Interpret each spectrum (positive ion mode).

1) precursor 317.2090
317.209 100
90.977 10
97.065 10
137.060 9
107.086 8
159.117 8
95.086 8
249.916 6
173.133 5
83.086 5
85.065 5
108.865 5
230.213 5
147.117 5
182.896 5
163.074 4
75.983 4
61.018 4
Ion C18H30NaO3+, likely [M+Na]+ of C18H30O3; structure open. This scan alone may not settle the call. Confidence 0.78. RT = 5.5 min.
Peak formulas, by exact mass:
m/z 83.086 C6H11+
m/z 85.065 C5H9O+
m/z 95.086 C7H11+
m/z 97.065 C6H9O+
m/z 107.086 C8H11+
m/z 137.060 C8H9O2+
m/z 147.117 C11H15+
m/z 159.117 C12H15+
m/z 163.074 C8H12NaO2+
m/z 173.133 C13H17+
m/z 317.209 precursor

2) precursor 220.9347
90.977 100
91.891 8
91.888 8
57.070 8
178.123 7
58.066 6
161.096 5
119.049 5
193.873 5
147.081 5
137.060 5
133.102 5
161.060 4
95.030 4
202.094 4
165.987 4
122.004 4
Likely inorganic or metal-containing ion. This scan alone may not settle the call. Confidence 0.78. RT = 5.5 min

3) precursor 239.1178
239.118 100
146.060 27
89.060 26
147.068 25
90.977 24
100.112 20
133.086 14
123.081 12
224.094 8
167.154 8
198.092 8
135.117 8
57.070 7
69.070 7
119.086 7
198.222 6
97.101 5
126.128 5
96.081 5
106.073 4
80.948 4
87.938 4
Tentative composition C15H15N2O+. This scan alone may not settle the call. RT = 5.6 min

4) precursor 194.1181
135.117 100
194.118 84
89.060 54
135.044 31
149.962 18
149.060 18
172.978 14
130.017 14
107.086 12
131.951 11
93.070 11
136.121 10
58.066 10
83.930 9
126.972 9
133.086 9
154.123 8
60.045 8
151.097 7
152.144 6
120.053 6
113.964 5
Tentative composition C11H16NO2+. Confidence 0.80. RT = 5.6 min.
Peak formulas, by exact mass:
m/z 58.066 C3H8N+
m/z 60.045 C2H6NO+
m/z 93.070 C7H9+
m/z 107.086 C8H11+
m/z 135.044 C8H7O2+
m/z 135.117 C10H15+
m/z 149.060 C9H9O2+
m/z 194.118 precursor

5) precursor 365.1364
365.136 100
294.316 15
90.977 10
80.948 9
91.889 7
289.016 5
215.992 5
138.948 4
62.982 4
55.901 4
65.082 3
The ion is C20H22NaO5+. This ion alone may not settle the call. RT = 5.6 min

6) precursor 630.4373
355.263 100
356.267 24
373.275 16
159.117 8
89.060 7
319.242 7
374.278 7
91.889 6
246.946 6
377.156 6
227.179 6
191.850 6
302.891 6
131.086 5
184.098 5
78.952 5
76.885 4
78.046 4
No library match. No confident formula. Low-mass fragments fit 159.117 C12H15+, 131.086 C10H11+, 89.060 C4H9O2+. RT = 5.6 min

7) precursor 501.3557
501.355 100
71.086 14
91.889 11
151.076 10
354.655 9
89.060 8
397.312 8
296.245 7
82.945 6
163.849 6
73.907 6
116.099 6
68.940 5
The ion is C29H50NaO5+. This ion alone may not settle the call. RT = 5.6 min

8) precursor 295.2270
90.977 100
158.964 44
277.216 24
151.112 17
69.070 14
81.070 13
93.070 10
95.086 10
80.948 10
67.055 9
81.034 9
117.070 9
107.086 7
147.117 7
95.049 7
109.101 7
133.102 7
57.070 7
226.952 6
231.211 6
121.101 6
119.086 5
Ion C18H31O3+, likely [M+H]+ of C18H30O3; structure open. Some main peaks are unassigned, so the spectrum may be mixed. RT = 5.6 min

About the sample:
Species: Homo sapiens
Acquired on: Q Exactive
Study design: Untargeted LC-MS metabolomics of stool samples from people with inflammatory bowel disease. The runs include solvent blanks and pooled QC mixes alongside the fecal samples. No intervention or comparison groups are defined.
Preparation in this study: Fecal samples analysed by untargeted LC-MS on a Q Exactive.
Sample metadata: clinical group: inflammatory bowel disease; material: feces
Study: IBD Stool Samples Metabolomics
